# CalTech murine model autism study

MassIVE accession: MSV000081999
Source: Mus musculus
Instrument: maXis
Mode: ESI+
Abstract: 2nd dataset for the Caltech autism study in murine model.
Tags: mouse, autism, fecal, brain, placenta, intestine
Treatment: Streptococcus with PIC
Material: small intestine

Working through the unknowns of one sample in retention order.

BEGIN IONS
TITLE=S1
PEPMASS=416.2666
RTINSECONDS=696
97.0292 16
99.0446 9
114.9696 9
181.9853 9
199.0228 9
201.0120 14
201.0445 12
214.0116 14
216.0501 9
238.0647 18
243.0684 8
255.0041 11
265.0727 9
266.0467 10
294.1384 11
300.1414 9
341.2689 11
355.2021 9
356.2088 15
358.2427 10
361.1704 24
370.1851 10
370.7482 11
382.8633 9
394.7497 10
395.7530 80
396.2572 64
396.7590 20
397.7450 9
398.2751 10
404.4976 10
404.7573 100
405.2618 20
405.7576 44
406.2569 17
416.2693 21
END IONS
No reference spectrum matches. Formula: undetermined. By mass alone: 99.0446 C5H7O2+, 97.0292 C5H5O2+.

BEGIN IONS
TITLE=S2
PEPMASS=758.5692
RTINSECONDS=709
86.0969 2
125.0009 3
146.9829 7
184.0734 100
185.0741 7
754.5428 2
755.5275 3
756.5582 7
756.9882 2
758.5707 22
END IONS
A weak lead: PC 34:2, C42H80NO8P, [M+H]+.
Peaks: 758.5707: C42H81NO8P+ precursor; 184.0734: C5H15NO4P+

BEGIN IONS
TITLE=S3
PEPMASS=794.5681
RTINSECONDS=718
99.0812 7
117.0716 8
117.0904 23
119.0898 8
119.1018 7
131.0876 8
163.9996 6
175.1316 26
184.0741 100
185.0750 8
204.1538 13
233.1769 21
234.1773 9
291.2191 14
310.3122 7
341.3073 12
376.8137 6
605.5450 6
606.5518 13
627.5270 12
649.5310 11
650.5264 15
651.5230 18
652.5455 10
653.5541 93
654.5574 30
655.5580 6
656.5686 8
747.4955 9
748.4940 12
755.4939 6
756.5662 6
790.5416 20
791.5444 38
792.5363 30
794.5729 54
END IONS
Ion formula probably C45H81NO8P+. Class: Glycerophospholipids.
Peaks: 794.5729: C45H81NO8P+ precursor; 653.5541: C43H73O4+; 652.5455: C39H75NO4P+; 650.5264: C39H73NO4P+; 649.5310: C40H74O4P+; 341.3073: C21H41O3+; 310.3122: C20H40NO+; 291.2191: C18H29NO2+•; 233.1769: C15H23NO+•; 184.0741: C5H15NO4P+; 117.0904: C6H13O2+; 99.0812: C6H11O+

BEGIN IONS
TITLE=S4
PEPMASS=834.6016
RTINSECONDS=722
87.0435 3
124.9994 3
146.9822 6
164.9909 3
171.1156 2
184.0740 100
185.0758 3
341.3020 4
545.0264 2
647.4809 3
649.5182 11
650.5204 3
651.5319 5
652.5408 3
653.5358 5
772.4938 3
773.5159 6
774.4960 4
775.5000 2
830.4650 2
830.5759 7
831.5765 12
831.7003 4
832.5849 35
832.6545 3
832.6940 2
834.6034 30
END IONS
C48H85NO8P+; most likely C48H84NO8P as [M+H]+. No structure assigned. A better scan would help confirm this.
Peaks: 834.6034: C48H85NO8P+ precursor; 651.5319: C36H76O7P+; 184.0740: C5H15NO4P+

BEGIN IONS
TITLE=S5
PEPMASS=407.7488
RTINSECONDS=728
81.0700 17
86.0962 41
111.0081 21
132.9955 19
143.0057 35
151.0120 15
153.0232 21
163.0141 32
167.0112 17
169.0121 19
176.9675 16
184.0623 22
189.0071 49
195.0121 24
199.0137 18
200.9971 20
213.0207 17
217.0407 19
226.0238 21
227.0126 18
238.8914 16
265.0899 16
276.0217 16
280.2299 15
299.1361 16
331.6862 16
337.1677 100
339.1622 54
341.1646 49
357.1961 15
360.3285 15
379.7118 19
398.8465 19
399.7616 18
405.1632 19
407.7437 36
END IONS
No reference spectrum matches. Formula: undetermined. By mass alone: 111.0081 C5H3O3+, 86.0962 C5H12N+, 81.0700 C6H9+. Often a marker: 86.0962 (leucine or isoleucine immonium); isomers are possible.

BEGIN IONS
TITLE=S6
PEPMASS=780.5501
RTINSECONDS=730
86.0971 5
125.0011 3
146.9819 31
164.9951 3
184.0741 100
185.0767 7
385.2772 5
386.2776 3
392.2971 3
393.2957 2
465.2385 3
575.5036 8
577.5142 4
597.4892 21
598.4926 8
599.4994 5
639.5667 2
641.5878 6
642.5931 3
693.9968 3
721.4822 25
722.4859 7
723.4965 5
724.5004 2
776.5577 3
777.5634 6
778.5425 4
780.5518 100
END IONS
Ion formula probably C42H80NNaO8P+.
Peaks: 780.5518: C42H80NNaO8P+ precursor; 723.4965: C39H73NaO8P+; 721.4822: C39H71NaO8P+; 641.5878: C41H78NaO3+; 146.9819: C2H5NaO4P+; 86.0971: C5H12N+

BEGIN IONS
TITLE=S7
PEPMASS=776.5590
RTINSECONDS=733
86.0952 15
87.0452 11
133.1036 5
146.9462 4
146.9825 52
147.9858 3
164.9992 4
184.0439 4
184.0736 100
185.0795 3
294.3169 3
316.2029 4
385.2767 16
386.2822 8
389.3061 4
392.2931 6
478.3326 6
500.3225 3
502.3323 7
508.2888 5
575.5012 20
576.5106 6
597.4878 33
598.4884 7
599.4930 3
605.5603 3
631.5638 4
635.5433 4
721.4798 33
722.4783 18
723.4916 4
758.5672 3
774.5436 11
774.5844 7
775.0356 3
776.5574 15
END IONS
C45H79NO7P+; most likely C45H78NO7P as [M+H]+. No structure assigned. A better scan would help confirm this.
Peaks: 776.5574: C45H79NO7P+ precursor; 635.5433: C43H71O3+; 576.5106: C33H71NO4P+; 502.3323: C26H49NO6P+; 478.3326: C24H49NO6P+; 392.2931: C20H43NO4P+; 184.0736: C5H15NO4P+; 87.0452: C4H7O2+

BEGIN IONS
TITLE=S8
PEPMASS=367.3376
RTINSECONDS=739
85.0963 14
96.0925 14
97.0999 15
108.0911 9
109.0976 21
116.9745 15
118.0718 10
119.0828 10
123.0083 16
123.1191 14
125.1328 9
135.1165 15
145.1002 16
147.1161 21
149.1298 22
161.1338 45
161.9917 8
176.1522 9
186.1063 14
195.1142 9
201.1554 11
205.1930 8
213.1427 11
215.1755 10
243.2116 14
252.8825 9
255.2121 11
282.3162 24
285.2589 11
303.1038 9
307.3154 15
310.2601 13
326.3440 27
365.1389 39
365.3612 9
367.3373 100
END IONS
Ion formula probably C27H43+. A better scan would help confirm this. Much of the strong signal is not assigned to this ion.

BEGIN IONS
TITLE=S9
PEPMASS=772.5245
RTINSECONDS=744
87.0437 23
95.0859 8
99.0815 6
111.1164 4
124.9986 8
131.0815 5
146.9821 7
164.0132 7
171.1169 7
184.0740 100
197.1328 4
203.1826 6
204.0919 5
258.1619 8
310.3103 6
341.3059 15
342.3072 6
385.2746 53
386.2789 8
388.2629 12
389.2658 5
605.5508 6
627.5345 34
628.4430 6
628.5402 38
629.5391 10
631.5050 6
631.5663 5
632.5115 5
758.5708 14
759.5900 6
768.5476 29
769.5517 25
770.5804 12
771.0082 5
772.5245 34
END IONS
Ion formula probably C45H75NO7P+. A better scan would help confirm this.
Peaks: 772.5245: C45H75NO7P+ precursor; 627.5345: C41H71O4+; 385.2746: C25H37O3+; 341.3059: C21H41O3+; 310.3103: C20H40NO+; 197.1328: C15H17+; 184.0740: C5H15NO4P+; 171.1169: C13H15+; 111.1164: C8H15+; 99.0815: C6H11O+; 95.0859: C7H11+; 87.0437: C4H7O2+

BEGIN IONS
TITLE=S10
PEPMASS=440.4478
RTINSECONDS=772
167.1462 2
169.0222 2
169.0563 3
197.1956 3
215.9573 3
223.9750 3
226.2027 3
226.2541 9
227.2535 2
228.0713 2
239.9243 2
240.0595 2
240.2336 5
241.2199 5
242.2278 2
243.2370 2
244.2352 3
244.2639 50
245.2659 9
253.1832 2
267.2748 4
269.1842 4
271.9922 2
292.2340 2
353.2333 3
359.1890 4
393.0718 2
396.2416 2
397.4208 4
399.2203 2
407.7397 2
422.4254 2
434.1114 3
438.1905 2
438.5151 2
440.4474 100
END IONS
Ion formula probably C28H58NO2+.
Peaks: 440.4474: C28H58NO2+ precursor; 244.2639: C15H34NO+; 240.2336: C15H30NO+; 226.2541: C15H32N+

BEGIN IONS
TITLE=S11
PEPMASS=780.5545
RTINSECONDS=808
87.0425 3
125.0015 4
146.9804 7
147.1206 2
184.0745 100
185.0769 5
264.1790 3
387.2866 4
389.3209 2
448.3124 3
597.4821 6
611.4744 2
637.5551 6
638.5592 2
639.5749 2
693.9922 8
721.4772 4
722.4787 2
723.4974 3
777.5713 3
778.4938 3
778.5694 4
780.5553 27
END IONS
C44H79NO8P+; most likely C44H78NO8P as [M+H]+. No structure assigned.
Peaks: 780.5553: C44H79NO8P+ precursor; 637.5551: C43H73O3+; 184.0745: C5H15NO4P+

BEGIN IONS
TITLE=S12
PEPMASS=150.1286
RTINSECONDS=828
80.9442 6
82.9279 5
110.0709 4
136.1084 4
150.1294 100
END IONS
Ion formula probably C10H16N+. A better scan would help confirm this.

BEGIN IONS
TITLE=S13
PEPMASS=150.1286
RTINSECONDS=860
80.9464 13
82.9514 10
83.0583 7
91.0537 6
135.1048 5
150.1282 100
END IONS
Ion formula probably C10H16N+. A better scan would help confirm this.

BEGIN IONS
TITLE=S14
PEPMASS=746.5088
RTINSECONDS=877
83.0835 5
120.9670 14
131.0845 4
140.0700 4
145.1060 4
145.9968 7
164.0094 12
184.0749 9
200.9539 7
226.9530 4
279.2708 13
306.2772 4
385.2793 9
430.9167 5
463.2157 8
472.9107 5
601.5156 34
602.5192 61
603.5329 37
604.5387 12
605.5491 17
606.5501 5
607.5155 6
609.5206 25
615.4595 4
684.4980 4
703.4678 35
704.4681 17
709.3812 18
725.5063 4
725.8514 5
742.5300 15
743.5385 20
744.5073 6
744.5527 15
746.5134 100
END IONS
A weak lead: PE O-36:5, C41H74NO7P, [M+Na]+. A better scan would help confirm this.
Peaks: 746.5134: C41H74NNaO7P+ precursor; 703.4678: C39H69NaO7P+; 609.5206: C39H70NaO3+; 601.5156: C37H70NaO4+; 306.2772: C18H37NNaO+; 164.0094: C2H8NNaO4P+; 140.0700: C7H10NO2+

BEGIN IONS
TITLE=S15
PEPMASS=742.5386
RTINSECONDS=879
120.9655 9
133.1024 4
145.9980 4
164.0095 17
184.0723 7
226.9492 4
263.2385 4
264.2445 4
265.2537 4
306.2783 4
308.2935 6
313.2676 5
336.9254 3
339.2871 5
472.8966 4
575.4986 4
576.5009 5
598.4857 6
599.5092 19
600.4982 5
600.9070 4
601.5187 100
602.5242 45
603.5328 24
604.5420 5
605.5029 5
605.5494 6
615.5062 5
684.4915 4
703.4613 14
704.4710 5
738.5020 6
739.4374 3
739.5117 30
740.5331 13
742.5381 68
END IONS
Ion formula C41H77NO8P+; adduct and structure open. A better scan would help confirm this.

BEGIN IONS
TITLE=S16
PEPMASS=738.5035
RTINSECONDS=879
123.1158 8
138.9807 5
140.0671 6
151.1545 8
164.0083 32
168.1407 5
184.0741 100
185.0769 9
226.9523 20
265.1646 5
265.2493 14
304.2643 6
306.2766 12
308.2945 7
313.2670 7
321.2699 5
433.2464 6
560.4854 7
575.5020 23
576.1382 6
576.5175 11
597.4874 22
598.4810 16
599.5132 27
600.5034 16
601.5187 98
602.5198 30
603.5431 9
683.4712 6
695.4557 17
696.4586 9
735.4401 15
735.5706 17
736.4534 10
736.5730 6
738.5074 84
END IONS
Ion formula probably C39H74NNaO8P+.
Peaks: 738.5074: C39H74NNaO8P+ precursor; 696.4586: C36H68NNaO8P+; 601.5187: C37H70NaO4+; 306.2766: C18H37NNaO+; 304.2643: C20H34NO+; 164.0083: C2H8NNaO4P+

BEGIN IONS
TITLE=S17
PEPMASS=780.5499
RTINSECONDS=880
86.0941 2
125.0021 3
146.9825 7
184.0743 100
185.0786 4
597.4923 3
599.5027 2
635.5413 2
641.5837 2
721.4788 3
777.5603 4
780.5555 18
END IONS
Ion formula probably C42H80NNaO8P+.
Peaks: 780.5555: C42H80NNaO8P+ precursor; 146.9825: C2H5NaO4P+

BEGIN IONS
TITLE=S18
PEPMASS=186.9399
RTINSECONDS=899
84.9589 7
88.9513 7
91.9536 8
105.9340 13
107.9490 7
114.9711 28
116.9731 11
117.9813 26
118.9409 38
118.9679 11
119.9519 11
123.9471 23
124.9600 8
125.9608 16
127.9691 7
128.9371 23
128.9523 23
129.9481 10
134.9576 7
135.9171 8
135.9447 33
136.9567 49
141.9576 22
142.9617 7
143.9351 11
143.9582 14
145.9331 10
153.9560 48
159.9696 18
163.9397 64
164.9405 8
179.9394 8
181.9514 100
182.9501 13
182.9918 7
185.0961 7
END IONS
Likely inorganic or metal-containing ion.
